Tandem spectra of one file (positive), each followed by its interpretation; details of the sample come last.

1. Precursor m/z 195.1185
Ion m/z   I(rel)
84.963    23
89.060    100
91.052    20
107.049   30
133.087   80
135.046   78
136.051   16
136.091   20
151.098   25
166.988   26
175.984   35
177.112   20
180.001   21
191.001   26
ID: No confident match or formula. RT = 2.0 min

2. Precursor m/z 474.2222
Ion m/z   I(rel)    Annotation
86.100    12
156.932   10
166.099   9
172.074   10        C11H10NO+
189.087   100       C7H13N2O4+
190.090   20
247.097   8
258.131   11        C10H18N4O4+•
297.157   8
299.676   10
339.923   9
361.156   8
424.669   9
431.971   10
448.001   8
448.978   12
455.299   9
474.226   19
ID: Best ion formula, uncertain: C19H32N5O9+. A better scan would help confirm this. RT = 2.2 min

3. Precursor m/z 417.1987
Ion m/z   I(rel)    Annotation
86.098    64
87.102    4
132.067   52        C8H8N2+•
133.067   12
139.084   4
145.062   13
258.148   25        C16H20NO2+ loss of CH9N3O6
265.123   4
271.103   4
286.141   100
287.142   5
287.933   4
357.850   4
379.143   13
382.146   5
397.034   5
414.222   4
415.231   7
ID: Best ion formula, uncertain: C17H29N4O8+. A better scan would help confirm this. RT = 2.3 min

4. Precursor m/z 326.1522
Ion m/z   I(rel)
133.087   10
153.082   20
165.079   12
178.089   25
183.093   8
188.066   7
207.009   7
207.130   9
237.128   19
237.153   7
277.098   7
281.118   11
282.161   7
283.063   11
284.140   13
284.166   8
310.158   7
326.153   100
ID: Neutral losses: C2H2O to 284.140, CO2 to 282.161. RT = 2.5 min

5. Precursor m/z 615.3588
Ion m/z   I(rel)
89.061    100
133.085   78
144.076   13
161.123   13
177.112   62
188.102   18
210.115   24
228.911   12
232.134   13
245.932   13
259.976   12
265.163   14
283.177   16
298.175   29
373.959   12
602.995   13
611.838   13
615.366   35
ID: Best ion formula, uncertain: C28H55O14+. Another ion of the same compound would help confirm this. RT = 3.8 min

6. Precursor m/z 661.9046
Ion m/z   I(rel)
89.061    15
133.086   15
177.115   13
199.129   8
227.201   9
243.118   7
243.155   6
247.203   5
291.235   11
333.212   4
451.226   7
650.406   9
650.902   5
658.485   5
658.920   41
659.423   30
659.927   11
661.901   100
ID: Low-mass fragments fit 133.086 C6H13O3+. Often a marker: 133.086 (polyethylene glycol unit); isomers are possible. RT = 6.3 min

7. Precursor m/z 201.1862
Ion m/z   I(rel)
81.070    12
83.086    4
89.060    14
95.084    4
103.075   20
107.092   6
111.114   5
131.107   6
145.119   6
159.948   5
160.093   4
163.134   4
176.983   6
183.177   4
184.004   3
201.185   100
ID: Ion formula C12H25O2+; adduct and structure open. A better scan would help confirm this. RT = 6.4 min

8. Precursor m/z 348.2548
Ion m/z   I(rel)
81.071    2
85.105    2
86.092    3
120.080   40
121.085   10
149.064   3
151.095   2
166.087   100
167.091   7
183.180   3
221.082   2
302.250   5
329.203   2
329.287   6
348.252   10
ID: Tentative formulas, best first: C21H34NO3+ (score 0.77, explains 41%). The first would be C21H33NO3 as [M+H]+. Under C21H34NO3+: peaks explained: 166.087 C9H12NO2+, 120.080 C8H10N+. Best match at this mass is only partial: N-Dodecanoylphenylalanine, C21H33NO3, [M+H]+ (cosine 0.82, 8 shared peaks). RT = 6.4 min

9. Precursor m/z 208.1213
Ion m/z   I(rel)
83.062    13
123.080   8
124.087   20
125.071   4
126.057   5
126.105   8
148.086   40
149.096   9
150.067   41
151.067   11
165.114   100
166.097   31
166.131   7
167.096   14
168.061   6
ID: Low-mass fragments fit 149.096 C10H13O+. RT = 9.2 min

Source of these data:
Sample origin: Homo sapiens
Instrument: maXis
Preparation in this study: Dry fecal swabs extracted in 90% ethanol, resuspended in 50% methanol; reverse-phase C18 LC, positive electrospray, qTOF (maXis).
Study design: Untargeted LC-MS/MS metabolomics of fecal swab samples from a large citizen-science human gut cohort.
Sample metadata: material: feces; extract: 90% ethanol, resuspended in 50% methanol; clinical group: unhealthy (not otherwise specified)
Dataset: AmericanGut3K dataset
MassIVE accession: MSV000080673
